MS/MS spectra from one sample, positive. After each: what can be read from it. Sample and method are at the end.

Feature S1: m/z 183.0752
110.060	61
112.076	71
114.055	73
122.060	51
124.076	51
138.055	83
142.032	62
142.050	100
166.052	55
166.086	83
Losses from the precursor: CH3NO to 138.055. By mass alone: 142.050 C6H8NO3+, 138.055 C7H8NO2+, 124.076 C7H10NO+, 122.060 C7H8NO+, 114.055 C5H8NO2+, 112.076 C6H10NO+, 110.060 C6H8NO+. It comes off at 7.0 min.

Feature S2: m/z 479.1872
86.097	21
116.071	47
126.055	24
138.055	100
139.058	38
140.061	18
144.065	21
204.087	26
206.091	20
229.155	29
Ion formula probably C19H31N2O12+. It comes off at 7.1 min.
Peak assignments: 86.097 C5H12N+ | 116.071 C5H10NO2+ | 126.055 C6H8NO2+ | 138.055 C7H8NO2+ | 144.065 C6H10NO3+ | 204.087 C8H14NO5+ | 229.155 C11H21N2O3+

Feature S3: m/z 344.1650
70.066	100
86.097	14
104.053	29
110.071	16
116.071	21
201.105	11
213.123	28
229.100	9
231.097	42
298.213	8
[M+H]+ of C15H25N3O4S; a weak lead is Met-Pro-Pro, CSCCC(N)C(=O)N1CCCC1C(=O)N1CCCC1C(=O)O or something close to it. Likely class: Polypeptides. It comes off at 7.1 min.
Peak assignments: 70.066 C4H8N+ | 86.097 C5H12N+ | 104.053 C4H10NS+ | 110.071 C5H8N3+ | 116.071 C5H10NO2+ | 201.105 C9H17N2OS+ loss of C6H9NO3 | 213.123 C10H17N2O3+ loss of C5H9NOS | 229.100 C10H17N2O2S+ loss of C5H9NO2
Possible structures for C15H25N3O4S [M+H]+ (probability): 0.51 Met-Pro-Pro, CSCCC(N)C(=O)N1CCCC1C(=O)N1CCCC1C(=O)O | 0.49 other

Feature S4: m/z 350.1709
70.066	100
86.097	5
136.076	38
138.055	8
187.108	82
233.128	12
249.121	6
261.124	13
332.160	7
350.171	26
[M+H]+ of C17H23N3O5; a weak lead is Tyr-Pro-Ala, CC(NC(=O)C1CCCN1C(=O)C(N)Cc1ccc(O)cc1)C(=O)O or something close to it. It comes off at 7.1 min.
Peak assignments: 70.066 C4H8N+ | 86.097 C5H12N+ | 136.076 C8H10NO+ | 138.055 C7H8NO2+ | 187.108 C8H15N2O3+ loss of C9H9NO2 | 233.128 C13H17N2O2+ loss of C4H7NO3 | 261.124 C14H17N2O3+ loss of C3H7NO2 | 332.160 C17H22N3O4+ loss of H2O | 350.171 C17H24N3O5+ (precursor)
Possible structures for C17H23N3O5 [M+H]+ (probability): 0.62 Tyr-Pro-Ala, CC(NC(=O)C1CCCN1C(=O)C(N)Cc1ccc(O)cc1)C(=O)O | 0.38 other

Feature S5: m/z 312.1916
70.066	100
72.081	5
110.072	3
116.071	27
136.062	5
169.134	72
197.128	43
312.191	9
[M+H]+ of C15H25N3O4; a weak lead is Pro-Val-Pro, CC(C)C(NC(=O)C1CCCN1)C(=O)N1CCCC1C(=O)O or something close to it. Likely class: Carboxylic acids and derivatives. It comes off at 7.2 min.
Peak assignments: 70.066 C4H8N+ | 72.081 C4H10N+ | 116.071 C5H10NO2+ loss of C10H16N2O2 | 169.134 C9H17N2O+ loss of C6H9NO3 | 197.128 C10H17N2O2+ loss of C5H9NO2 | 312.191 C15H26N3O4+ (precursor)
Possible structures for C15H25N3O4 [M+H]+ (probability): 0.63 Pro-Val-Pro, CC(C)C(NC(=O)C1CCCN1)C(=O)N1CCCC1C(=O)O | 0.06 Val-pro-pro, CC(C)C(N)C(=O)N1CCCC1C(=O)N1CCCC1C(=O)O | 0.31 other

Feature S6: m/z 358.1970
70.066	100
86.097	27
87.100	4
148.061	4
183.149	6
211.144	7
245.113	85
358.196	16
[M+H]+ of C16H27N3O6; a weak lead is Ile-Pro-Glu, CCC(C)C(N)C(=O)N1CCCC1C(=O)NC(CCC(=O)O)C(=O)O or something close to it. It comes off at 7.2 min.
Peak assignments: 70.066 C4H8N+ | 86.097 C5H12N+ | 183.149 C10H19N2O+ loss of C6H9NO5 | 211.144 C11H19N2O2+ loss of C5H9NO4 | 245.113 C10H17N2O5+ loss of C6H11NO | 358.196 C16H28N3O6+ (precursor)
Possible structures for C16H27N3O6 [M+H]+ (probability): 0.13 Ile-Pro-Glu, CCC(C)C(N)C(=O)N1CCCC1C(=O)NC(CCC(=O)O)C(=O)O | 0.10 Leu-Pro-Glu, CC(C)CC(N)C(=O)N1CCCC1C(=O)NC(CCC(=O)O)C(=O)O | 0.77 other

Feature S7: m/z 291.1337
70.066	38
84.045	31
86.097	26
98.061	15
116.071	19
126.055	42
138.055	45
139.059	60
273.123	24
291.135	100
Ion formula probably C15H19N2O4+. This spectrum alone may not be enough to confirm it. It comes off at 7.2 min.
Peak assignments: 70.066 C4H8N+ | 84.045 C4H6NO+ | 86.097 C5H12N+ | 98.061 C5H8NO+ loss of C10H11NO3 | 116.071 C5H10NO2+ loss of C10H9NO2 | 126.055 C6H8NO2+ loss of C9H11NO2 | 138.055 C7H8NO2+ loss of C8H11NO2 | 273.123 C15H17N2O3+ loss of H2O | 291.135 C15H19N2O4+ (precursor)

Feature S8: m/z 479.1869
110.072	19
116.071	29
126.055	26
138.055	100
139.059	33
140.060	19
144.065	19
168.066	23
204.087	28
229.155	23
[M+H-H2O]+ of C19H32N2O13; probably (NAG)(NAM)-None, CC(=O)NC1C(OC2C(CO)OC(O)C(NC(C)=O)C2OC(C)C(=O)O)OC(CO)C(O)C1O or a near isomer. Likely class: Organooxygen compounds. It comes off at 7.3 min.
Peak assignments: 116.071 C5H10NO2+ | 126.055 C6H8NO2+ | 138.055 C7H8NO2+ | 144.065 C6H10NO3+ | 168.066 C8H10NO3+ | 204.087 C8H14NO5+ | 229.155 C11H21N2O3+
Possible structures (probability): 0.07 (NAG)(NAM)-None, CC(=O)NC1C(OC2C(CO)OC(O)C(NC(C)=O)C2OC(C)C(=O)O)OC(CO)C(O)C1O as [M+H-H2O]+ | 0.04 (NAG)(anNAM)-None, CC(=O)NC1C(OC2C3COC(O3)C(NC(C)=O)C2OC(C)C(=O)O)OC(CO)C(O)C1O as [M+H]+ | 0.89 other

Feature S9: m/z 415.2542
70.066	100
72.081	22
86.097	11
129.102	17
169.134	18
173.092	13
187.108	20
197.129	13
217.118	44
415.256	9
C19H35N4O6+; most likely C19H34N4O6 as [M+H]+. No structure assigned. This scan alone may not settle the call. It comes off at 7.3 min.
Peak assignments: 70.066 C4H8N+ | 72.081 C4H10N+ | 86.097 C5H12N+ | 129.102 C6H13N2O+ | 169.134 C9H17N2O+ | 173.092 C7H13N2O3+ | 187.108 C8H15N2O3+ | 197.129 C10H17N2O2+ | 217.118 C9H17N2O4+ loss of C10H18N2O2 | 415.256 C19H35N4O6+ (precursor)

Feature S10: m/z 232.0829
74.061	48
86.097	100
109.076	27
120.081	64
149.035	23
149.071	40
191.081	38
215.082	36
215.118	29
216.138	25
By mass alone: 109.076 C6H9N2+, 86.097 C5H12N+. Often a marker: 86.097 (leucine or isoleucine immonium); isomers are possible. It comes off at 7.8 min.

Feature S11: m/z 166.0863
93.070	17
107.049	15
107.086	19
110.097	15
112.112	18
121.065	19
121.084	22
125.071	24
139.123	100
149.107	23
C9H12NO2+; most likely C9H11NO2 as [M+H]+. No structure assigned. Much of the strong signal is not assigned to this ion. It comes off at 8.0 min.

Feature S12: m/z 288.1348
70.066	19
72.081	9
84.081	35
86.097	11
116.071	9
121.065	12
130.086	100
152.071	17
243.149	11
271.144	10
By mass alone: 152.071 C8H10NO2+, 130.086 C6H12NO2+, 121.065 C8H9O+, 116.071 C5H10NO2+, 86.097 C5H12N+, 84.081 C5H10N+. Often a marker: 84.081 (lysine or pipecolate immonium); isomers are possible. Ranked ion formulas (unconfirmed): C15H18N3O3+ (score 0.45, explains 69%). It comes off at 8.1 min.

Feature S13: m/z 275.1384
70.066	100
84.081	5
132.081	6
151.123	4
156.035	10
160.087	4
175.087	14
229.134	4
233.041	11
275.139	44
Ion formula probably C15H19N2O3+. This scan alone may not settle the call. It comes off at 8.1 min.
Peak assignments: 70.066 C4H8N+ | 84.081 C5H10N+ loss of C10H9NO3 | 132.081 C9H10N+ loss of C6H9NO3 | 151.123 C9H15N2+ loss of C6H4O3 | 175.087 C10H11N2O+ loss of C5H8O2 | 229.134 C14H17N2O+ loss of CH2O2 | 275.139 C15H19N2O3+ (precursor)

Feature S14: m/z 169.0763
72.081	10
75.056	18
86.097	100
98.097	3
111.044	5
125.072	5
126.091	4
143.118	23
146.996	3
By mass alone: 86.097 C5H12N+, 75.056 C2H7N2O+. Often a marker: 86.097 (leucine or isoleucine immonium); isomers are possible. It comes off at 8.1 min.

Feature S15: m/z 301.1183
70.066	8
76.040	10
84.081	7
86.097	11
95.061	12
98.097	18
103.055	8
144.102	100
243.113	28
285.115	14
The ion is C16H17N2O4+. This scan alone may not settle the call. It comes off at 8.2 min.

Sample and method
Acquired on: Q Exactive
Study design: Streptomyces sp. 11-1-2, a potato scab pathogen, was cultured on two nutrient-rich agar media to profile its specialized metabolites, including the phytotoxins nigericin and geldanamycin. Extracts from strain cultures were compared with medium-only controls.
Run details: run type: medium control; medium: modified maltose-yeast extract-malt extract agar
Study: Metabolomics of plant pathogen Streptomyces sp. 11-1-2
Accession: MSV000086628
